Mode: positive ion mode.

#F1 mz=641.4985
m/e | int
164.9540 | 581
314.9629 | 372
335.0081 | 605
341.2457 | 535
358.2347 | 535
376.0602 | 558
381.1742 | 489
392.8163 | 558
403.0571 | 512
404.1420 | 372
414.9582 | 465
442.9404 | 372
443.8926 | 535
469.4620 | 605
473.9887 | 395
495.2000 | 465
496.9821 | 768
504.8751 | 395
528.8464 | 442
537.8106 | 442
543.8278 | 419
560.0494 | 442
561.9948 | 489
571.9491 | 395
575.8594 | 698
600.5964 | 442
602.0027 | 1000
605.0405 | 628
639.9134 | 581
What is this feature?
Ion formula probably C37H69O8+. Much of the strong signal is not assigned to this ion. RT = 1.8 min

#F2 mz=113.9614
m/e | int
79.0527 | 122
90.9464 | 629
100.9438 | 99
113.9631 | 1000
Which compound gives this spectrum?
Likely inorganic or metal-containing ion. RT = 2.0 min

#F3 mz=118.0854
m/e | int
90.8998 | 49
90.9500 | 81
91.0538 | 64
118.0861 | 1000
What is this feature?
Ion formula probably C5H12NO2+. A better scan would help confirm this. RT = 2.3 min

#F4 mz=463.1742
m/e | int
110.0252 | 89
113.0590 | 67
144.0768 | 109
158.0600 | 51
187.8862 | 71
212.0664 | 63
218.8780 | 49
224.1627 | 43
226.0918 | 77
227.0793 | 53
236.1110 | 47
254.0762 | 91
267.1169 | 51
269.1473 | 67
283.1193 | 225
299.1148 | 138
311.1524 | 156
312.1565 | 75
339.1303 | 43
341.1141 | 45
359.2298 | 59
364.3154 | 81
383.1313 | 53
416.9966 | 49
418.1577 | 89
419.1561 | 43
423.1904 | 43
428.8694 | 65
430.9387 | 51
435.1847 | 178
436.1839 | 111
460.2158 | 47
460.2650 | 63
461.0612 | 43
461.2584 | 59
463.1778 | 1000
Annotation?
Ion formula probably C20H27N6O5S+. RT = 4.0 min

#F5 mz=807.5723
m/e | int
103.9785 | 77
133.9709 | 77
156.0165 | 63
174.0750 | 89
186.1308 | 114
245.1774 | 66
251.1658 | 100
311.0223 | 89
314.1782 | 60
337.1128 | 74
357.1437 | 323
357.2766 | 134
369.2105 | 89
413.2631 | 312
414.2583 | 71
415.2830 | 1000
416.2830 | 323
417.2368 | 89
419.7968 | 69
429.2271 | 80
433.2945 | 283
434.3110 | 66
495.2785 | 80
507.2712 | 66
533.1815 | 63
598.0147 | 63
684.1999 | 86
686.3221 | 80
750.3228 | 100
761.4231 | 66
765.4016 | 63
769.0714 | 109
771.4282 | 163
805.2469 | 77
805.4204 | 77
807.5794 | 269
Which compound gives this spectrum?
Ion formula probably C48H80NaO8+. RT = 5.4 min

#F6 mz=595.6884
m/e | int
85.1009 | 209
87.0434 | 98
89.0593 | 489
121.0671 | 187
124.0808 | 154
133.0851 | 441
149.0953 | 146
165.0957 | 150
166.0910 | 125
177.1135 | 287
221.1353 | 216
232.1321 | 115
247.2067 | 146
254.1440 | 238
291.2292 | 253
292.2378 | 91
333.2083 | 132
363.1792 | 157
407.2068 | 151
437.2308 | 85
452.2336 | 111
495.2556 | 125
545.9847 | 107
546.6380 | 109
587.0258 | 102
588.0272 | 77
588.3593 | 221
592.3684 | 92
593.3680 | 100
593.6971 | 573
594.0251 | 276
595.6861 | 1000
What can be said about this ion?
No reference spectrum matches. Formula: undetermined. Small ions: 89.0593 C4H9O2+, 87.0434 C4H7O2+, 85.1009 C6H13+. RT = 6.2 min

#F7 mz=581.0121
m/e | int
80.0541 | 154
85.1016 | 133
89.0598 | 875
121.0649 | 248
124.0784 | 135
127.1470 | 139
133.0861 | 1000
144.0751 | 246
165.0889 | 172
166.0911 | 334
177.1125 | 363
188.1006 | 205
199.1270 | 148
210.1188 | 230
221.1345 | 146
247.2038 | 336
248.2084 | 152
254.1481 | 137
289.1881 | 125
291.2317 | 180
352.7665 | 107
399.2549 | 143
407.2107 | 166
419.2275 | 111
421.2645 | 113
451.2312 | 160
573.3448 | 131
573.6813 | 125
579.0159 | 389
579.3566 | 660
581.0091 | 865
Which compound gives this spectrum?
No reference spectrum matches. Formula: undetermined. Small ions: 133.0861 C6H13O3+, 127.1470 C9H19+, 121.0649 C8H9O+, 89.0598 C4H9O2+, 85.1016 C6H13+. RT = 6.2 min

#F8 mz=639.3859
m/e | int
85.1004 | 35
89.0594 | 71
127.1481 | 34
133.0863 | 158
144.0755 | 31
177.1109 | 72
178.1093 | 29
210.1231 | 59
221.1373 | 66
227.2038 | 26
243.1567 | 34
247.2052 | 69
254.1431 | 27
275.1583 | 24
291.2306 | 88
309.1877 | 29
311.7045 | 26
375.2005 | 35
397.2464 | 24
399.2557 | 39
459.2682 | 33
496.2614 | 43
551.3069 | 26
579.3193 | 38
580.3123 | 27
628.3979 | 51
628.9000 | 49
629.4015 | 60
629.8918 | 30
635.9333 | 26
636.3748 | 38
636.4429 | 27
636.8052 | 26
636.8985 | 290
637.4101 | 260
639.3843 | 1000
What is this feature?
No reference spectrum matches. Formula: undetermined. Small ions: 144.0755 C5H10N3O2+, 133.0863 C6H13O3+, 127.1481 C9H19+, 89.0594 C4H9O2+, 85.1004 C6H13+. RT = 6.2 min

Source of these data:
Species: Homo sapiens
Instrument: maXis
Study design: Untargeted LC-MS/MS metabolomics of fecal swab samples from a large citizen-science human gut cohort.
Material: feces
Extract: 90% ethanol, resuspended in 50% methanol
Clinical group: unhealthy (not otherwise specified)
Study: AmericanGut3K dataset
